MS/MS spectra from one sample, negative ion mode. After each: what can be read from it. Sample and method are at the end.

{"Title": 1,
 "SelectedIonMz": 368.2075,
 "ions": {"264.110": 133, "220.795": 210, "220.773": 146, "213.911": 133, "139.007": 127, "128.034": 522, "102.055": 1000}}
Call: Composition C19H30NO6-; not identified further. A better scan would help confirm this.

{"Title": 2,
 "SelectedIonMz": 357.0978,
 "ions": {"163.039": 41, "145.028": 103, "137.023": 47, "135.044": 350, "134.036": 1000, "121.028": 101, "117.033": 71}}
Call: Ion C19H17O7-, likely [M-H]- of C19H18O7; structure open.

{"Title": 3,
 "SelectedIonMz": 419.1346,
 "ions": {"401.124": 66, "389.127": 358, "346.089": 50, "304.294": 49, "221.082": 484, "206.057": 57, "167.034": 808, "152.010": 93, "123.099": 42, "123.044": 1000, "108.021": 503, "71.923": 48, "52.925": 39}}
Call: Ion C21H23O9-, likely [M-H]- of C21H24O9; structure open.

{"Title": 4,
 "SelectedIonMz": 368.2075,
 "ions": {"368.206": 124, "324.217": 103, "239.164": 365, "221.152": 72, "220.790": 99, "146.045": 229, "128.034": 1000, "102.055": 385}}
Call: Composition C19H30NO6-; not identified further.

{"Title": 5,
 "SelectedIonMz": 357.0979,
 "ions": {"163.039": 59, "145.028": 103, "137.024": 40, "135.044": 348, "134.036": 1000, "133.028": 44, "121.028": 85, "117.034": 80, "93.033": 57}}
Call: Ion C19H17O7-, likely [M-H]- of C19H18O7; structure open.

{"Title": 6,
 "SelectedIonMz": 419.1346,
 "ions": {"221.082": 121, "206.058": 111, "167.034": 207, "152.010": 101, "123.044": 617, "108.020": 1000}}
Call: Tentative composition C21H23O9-.

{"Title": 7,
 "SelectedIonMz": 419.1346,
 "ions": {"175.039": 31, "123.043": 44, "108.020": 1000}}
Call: Tentative composition C21H23O9-. A better scan would help confirm this.

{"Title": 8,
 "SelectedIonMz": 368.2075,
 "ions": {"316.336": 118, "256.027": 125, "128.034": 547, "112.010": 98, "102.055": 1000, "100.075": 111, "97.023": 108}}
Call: Ion C19H30NO6-, likely [M-H]- of C19H31NO6; structure open.

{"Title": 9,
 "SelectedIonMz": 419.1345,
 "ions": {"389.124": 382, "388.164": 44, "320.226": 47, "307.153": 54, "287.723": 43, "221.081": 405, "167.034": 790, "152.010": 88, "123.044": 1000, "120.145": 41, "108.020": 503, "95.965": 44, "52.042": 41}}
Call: Ion C21H23O9-, likely [M-H]- of C21H24O9; structure open.

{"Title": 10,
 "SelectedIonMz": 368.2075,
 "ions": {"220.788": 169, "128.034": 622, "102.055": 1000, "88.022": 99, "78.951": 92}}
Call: Tentative composition C19H30NO6-.

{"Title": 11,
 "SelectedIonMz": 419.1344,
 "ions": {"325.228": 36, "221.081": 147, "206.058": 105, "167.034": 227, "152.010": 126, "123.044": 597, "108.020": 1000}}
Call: Tentative composition C21H23O9-.

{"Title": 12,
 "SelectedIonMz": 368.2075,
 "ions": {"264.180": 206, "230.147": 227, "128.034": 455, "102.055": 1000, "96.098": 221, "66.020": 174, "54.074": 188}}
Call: Tentative composition C19H30NO6-.

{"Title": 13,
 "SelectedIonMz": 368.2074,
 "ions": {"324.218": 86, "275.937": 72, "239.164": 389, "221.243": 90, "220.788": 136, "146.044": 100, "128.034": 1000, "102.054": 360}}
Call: Composition C19H30NO6-; not identified further.

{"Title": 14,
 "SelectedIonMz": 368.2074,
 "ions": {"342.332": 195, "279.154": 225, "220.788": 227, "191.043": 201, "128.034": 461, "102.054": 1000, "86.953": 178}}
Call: Tentative composition C19H30NO6-.

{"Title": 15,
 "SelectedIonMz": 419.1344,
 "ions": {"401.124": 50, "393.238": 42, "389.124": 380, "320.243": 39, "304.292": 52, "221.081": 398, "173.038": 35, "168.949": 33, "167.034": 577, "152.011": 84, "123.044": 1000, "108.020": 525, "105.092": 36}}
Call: Ion C21H23O9-, likely [M-H]- of C21H24O9; structure open.

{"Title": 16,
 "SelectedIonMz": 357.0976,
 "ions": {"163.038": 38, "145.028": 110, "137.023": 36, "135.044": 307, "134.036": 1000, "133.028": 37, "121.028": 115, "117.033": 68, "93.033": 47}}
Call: Ion C19H17O7-, likely [M-H]- of C19H18O7; structure open.

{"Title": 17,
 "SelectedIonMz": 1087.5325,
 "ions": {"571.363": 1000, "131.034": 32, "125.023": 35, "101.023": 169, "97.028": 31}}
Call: Composition C53H83O23-; not identified further. Some main peaks are unassigned, so the spectrum may be mixed.

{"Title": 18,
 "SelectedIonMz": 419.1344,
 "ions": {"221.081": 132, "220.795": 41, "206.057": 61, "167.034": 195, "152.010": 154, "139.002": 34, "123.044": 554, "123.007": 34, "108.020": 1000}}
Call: Tentative composition C21H23O9-.

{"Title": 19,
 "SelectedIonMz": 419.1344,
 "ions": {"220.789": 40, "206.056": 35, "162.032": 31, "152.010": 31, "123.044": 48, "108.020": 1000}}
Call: Tentative composition C21H23O9-. A better scan would help confirm this.
